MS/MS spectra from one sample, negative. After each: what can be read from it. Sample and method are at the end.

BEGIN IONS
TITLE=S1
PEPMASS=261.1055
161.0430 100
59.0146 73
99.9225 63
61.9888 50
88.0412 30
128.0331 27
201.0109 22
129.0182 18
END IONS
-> Fragments with one fitting formula: 59.0146 C2H3O2-. No confident formula. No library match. The spectrum may be mixed. RT = 6.4 min Collision energy 30.

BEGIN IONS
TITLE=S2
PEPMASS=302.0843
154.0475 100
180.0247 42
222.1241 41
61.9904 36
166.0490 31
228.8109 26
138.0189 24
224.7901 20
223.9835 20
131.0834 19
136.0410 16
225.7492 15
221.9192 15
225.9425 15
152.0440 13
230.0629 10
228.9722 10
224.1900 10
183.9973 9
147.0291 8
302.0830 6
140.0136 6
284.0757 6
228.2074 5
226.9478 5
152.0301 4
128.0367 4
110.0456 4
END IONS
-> The ion is C10H17NNaO8-. Another ion of the same compound would help confirm this. RT = 6.4 min Collision energy 30.

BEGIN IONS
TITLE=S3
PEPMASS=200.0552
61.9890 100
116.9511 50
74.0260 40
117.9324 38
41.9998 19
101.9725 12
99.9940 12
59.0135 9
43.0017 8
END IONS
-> Ion formula probably C8H10NO5-. A better scan would help confirm this. RT = 6.4 min Collision energy 30.

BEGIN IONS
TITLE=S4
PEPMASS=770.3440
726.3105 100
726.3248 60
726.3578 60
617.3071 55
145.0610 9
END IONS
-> Mass differences fit CO2 to 726.3578. Fragments with one fitting formula: 145.0610 C5H9N2O3-. No confident formula. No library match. The spectrum may be mixed. RT = 6.4 min Collision energy 30.

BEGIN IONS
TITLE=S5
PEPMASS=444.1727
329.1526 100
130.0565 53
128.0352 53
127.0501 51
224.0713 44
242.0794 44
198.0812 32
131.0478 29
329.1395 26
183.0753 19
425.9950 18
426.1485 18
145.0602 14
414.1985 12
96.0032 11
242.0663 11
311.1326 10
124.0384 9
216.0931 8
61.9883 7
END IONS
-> Fragments with one fitting formula: 128.0352 C5H6NO3-. No confident formula. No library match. RT = 6.4 min Collision energy 30.

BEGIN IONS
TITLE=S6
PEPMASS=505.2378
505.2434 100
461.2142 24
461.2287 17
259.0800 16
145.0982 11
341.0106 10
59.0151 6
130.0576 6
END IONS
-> Ranked ion formulas (unconfirmed): C22H37N2O11- 0.10. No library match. RT = 6.4 min Collision energy 30.

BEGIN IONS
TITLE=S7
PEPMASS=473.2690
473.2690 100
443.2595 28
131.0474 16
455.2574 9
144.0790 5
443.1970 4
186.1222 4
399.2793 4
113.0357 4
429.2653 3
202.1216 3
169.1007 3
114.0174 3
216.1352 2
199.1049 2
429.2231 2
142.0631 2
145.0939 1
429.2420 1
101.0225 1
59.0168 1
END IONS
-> Mass differences fit H2O to 455.2574, CH2O to 443.2595. No confident formula. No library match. RT = 6.4 min Collision energy 30.

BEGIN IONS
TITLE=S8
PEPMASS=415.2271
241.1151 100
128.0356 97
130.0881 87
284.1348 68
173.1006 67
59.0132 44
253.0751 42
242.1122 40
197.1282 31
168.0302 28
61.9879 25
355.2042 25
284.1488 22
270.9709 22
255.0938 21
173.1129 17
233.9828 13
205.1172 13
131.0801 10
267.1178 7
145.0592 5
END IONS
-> Fragments with one fitting formula: 130.0881 C6H12NO2-, 128.0356 C5H6NO3-, 59.0132 C2H3O2-. No confident formula. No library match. RT = 6.4 min Collision energy 30.

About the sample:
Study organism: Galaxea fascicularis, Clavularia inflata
Mass spectrometer: ABI Sciex 6600 TripleTOF
Treatment: control (27 °C)
Time: 72 h
Material: whole coral holobiont
Method: HILIC, negative mode
Sample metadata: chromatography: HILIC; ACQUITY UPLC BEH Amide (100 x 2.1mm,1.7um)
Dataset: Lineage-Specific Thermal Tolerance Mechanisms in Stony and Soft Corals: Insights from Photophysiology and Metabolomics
